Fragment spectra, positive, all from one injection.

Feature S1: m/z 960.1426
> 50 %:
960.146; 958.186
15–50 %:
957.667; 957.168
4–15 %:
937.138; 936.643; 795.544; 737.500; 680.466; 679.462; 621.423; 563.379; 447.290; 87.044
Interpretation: Small ions: 87.044 C4H7O2+. RT = 9.9 min

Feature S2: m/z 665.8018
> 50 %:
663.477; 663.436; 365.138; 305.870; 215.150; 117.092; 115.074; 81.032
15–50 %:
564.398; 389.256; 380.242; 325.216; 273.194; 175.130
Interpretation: Likely inorganic or metal-containing ion. This scan alone may not settle the call. Confidence 0.77. RT = 9.9 min

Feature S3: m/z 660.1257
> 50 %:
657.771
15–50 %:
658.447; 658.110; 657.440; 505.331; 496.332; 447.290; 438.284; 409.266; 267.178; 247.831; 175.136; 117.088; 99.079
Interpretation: Unknown. RT = 10.0 min

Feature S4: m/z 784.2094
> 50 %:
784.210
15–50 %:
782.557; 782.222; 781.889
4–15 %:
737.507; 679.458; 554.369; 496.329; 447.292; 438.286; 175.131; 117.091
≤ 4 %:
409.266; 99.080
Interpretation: Small ions: 117.091 C6H13O2+. RT = 10.0 min

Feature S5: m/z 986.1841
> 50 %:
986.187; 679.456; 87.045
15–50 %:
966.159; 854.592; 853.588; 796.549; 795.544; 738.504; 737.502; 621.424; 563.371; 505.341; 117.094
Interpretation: Small ions: 87.045 C4H7O2+. RT = 10.0 min

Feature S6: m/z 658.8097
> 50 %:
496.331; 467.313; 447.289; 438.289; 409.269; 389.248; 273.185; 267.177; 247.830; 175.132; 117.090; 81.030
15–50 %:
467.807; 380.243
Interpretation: Not annotated. RT = 10.0 min

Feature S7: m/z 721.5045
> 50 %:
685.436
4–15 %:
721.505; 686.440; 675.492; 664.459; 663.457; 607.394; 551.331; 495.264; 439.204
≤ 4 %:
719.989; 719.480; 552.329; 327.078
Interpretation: Ion formula probably C44H70N2O4P+. This ion alone may not settle the call. Much of the strong signal is not assigned to this ion. RT = 10.3 min

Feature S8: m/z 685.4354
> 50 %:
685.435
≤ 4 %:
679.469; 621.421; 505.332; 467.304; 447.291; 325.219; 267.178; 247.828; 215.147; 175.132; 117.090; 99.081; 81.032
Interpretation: Ion formula probably C42H63NaO4P+. This ion alone may not settle the call. RT = 10.3 min

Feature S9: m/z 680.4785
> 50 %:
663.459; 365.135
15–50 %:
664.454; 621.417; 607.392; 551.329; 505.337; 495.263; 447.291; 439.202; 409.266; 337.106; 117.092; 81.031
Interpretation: Ion formula probably C42H67NO4P+. This scan alone may not settle the call. RT = 10.3 min

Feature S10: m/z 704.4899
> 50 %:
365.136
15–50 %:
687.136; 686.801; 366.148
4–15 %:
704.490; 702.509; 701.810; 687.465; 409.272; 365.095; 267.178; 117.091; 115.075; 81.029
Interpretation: Mass differences fit NH3 to 687.465. Small ions: 117.091 C6H13O2+, 115.075 C6H11O2+. RT = 10.4 min

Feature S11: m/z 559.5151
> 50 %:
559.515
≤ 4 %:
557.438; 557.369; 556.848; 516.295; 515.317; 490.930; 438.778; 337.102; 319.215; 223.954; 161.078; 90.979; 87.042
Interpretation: Ion formula probably C34H68N2NaO2+. This ion alone may not settle the call. RT = 10.4 min

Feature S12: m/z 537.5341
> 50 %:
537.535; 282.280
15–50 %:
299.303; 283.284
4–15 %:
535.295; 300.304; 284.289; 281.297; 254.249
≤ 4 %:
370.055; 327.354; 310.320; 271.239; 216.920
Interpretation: [M+H]+ of C34H68N2O2; a weak lead is N-[2-(hexadecanoylamino)ethyl]hexadecanamide, CCCCCCCCCCCCCCCC(=O)NCCNC(=O)CCCCCCCCCCCCCCC or something close to it. This scan alone may not settle the call. Confidence 0.70. RT = 10.4 min.
Structure candidates for C34H68N2O2 [M+H]+, most likely first: N-[2-(hexadecanoylamino)ethyl]hexadecanamide, CCCCCCCCCCCCCCCC(=O)NCCNC(=O)CCCCCCCCCCCCCCC (0.70); not listed (0.30)
Assigned peaks: 282.280: C18H36NO+; 537.535: C34H69N2O2+ precursor

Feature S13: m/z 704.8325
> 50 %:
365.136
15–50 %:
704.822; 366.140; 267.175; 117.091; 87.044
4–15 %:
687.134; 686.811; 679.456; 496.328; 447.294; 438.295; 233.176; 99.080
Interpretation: Small ions: 117.091 C6H13O2+, 99.080 C6H11O+, 87.044 C4H7O2+. RT = 10.4 min

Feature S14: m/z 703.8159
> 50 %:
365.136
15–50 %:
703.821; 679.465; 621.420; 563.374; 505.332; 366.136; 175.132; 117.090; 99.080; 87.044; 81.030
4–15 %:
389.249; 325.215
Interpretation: Small ions: 99.080 C6H11O+, 87.044 C4H7O2+. RT = 10.5 min

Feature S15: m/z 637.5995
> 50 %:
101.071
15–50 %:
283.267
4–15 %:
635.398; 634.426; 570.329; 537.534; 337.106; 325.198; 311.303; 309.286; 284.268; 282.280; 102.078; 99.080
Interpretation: Likely inorganic or metal-containing ion. This scan alone may not settle the call. Confidence 0.78. RT = 10.5 min

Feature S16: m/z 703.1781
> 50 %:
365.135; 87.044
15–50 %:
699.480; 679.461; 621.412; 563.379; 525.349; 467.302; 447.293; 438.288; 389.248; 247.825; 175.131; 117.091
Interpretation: Candidate ion formulas, none certain: C32H37BrFN4O8+ (score 0.81, explains 58%). Top candidate: [M+H]+ of C32H36BrFN4O8. If C32H37BrFN4O8+: peaks explained: 447.293 C28H36FN4+, 438.288 C30H36N3+, 117.091 C6H13O2+, 87.044 C4H7O2+. RT = 10.5 min

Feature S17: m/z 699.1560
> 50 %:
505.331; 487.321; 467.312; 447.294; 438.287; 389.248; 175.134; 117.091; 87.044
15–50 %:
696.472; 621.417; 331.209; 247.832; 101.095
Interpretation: Small ions: 117.091 C6H13O2+, 87.044 C4H7O2+. RT = 10.5 min

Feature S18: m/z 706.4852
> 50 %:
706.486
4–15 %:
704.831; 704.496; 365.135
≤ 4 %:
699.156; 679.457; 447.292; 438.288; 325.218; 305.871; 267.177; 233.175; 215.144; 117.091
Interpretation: Small ions: 117.091 C6H13O2+. RT = 10.6 min

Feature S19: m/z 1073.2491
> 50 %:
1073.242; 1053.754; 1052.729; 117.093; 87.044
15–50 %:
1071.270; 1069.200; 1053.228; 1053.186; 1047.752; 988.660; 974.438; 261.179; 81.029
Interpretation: Small ions: 87.044 C4H7O2+. RT = 10.7 min

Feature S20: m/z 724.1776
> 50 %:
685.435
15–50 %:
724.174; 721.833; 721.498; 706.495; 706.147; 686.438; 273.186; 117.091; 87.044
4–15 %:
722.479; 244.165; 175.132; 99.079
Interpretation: Small ions: 117.091 C6H13O2+, 87.044 C4H7O2+. RT = 10.8 min

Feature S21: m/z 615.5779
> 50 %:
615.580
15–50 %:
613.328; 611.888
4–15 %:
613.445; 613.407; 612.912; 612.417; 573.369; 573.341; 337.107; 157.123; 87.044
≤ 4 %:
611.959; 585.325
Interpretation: Ion formula probably C38H76N2NaO2+. This ion alone may not settle the call. RT = 10.8 min

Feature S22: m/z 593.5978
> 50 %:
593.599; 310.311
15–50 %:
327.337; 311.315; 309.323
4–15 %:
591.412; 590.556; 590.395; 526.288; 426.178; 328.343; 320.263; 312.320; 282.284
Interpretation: [M+H]+ of C38H76N2O2; a weak lead is CCCCCCCCCCCCCCCCCC(=O)NCCNC(=O)CCCCCCCCCCCCCCCCC or something close to it. This scan alone may not settle the call. Confidence 0.64. RT = 10.9 min.
Structure candidates for C38H76N2O2 [M+H]+, most likely first: CCCCCCCCCCCCCCCCCC(=O)NCCNC(=O)CCCCCCCCCCCCCCCCC (0.64); CC(C)CCCCCCCCCCCCCCC(=O)NCCNC(=O)CCCCCCCCCCCCCCC(C)C (0.03); not listed (0.33)
Assigned peaks: 310.311: C20H40NO+; 327.337: C20H43N2O+; 593.599: C38H77N2O2+ precursor

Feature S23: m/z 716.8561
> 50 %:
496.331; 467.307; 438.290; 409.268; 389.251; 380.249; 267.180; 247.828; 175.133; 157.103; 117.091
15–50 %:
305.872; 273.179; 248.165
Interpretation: Not annotated. RT = 10.9 min

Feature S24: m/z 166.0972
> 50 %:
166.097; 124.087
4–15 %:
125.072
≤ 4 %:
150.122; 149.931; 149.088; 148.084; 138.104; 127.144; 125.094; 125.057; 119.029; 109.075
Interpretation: C8H12N3O+; most likely C8H11N3O as [M+H]+. No structure assigned. This scan alone may not settle the call. Confidence 0.86. RT = 11.0 min.
Structure candidates for C8H11N3O [M+H]+, most likely first: CC(=O)Nc1ccc(C)c(N)n1 (in silico) (0.08); CC(=O)Nc1nc(N)ccc1C (in silico) (0.03); CC(=O)Nc1cc(C)cc(N)n1 (in silico) (0.03); not listed (0.86)
Assigned peaks: 124.087: C6H10N3+ (loss of C2H2O); 166.097: C8H12N3O+ precursor

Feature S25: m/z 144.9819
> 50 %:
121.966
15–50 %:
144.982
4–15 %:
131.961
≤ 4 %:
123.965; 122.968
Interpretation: Likely inorganic or metal-containing ion. Confidence 0.80. RT = 11.0 min

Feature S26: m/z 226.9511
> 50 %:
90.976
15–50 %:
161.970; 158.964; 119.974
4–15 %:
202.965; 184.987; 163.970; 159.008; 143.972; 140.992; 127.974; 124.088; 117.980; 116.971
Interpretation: Likely inorganic or metal-containing ion. Confidence 0.65. RT = 11.1 min

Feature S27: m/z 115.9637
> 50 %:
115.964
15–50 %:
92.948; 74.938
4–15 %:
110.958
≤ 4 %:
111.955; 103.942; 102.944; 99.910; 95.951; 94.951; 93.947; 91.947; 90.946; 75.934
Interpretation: Likely inorganic or metal-containing ion. Confidence 0.80. RT = 11.1 min

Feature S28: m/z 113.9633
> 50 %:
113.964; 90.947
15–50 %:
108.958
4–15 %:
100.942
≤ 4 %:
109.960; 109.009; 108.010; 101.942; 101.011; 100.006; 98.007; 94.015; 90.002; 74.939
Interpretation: Likely inorganic or metal-containing ion. Confidence 0.80. RT = 11.1 min

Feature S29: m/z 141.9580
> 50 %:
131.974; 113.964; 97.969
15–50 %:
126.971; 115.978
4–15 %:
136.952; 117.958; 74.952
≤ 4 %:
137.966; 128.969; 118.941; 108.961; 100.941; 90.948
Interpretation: Likely inorganic or metal-containing ion. Confidence 0.80. RT = 11.2 min

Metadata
Species: Homo sapiens
Instrument: maXis
Study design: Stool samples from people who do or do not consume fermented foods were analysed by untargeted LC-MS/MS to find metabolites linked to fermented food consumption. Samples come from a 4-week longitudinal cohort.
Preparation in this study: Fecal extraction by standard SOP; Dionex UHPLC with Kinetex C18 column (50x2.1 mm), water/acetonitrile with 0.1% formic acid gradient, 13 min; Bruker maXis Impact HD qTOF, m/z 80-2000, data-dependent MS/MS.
Sample: material: feces
Project: Danone fermentation study
Tags: fecal, fermentation, fermented foods
MassIVE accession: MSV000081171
